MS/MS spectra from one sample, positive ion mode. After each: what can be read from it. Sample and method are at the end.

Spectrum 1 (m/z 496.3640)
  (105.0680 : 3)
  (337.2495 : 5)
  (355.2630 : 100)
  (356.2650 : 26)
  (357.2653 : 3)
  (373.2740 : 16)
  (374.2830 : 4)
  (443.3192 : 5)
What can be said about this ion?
Composition C28H50NO6+; not identified further. Some main peaks are unassigned, so the spectrum may be mixed. Retention 1366 s.

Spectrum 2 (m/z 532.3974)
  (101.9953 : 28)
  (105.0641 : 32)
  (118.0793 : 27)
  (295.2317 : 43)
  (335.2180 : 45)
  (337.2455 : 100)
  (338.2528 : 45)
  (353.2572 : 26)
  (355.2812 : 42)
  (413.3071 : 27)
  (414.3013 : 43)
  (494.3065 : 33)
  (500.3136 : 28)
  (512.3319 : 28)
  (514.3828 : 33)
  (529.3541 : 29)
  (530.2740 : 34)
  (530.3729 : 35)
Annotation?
Best ion formula, uncertain: C32H54NO5+. A better scan would help confirm this. Some main peaks are unassigned, so the spectrum may be mixed. Retention 1379 s.

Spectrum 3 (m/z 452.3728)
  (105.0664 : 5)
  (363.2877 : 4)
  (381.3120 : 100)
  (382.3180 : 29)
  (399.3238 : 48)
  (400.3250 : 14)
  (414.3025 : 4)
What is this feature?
Best ion formula, uncertain: C25H51NNaO4+. This ion alone may not settle the call. Retention 1357 s.

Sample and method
Organism: Niallia circulans
Instrument: micrOTOF-Q II
Study design: Marine bacterial isolates were grown in A1 liquid medium and extracted with ethyl acetate for molecular networking. The runs cover different isolates plus a medium control.
Preparation in this study: Cultivation in A1 liquid medium, ethyl acetate extraction, LC-MS on micrOTOF-Q II.
Sample metadata: material: culture extract; extract: ethyl acetate; medium: A1 liquid medium
Dataset: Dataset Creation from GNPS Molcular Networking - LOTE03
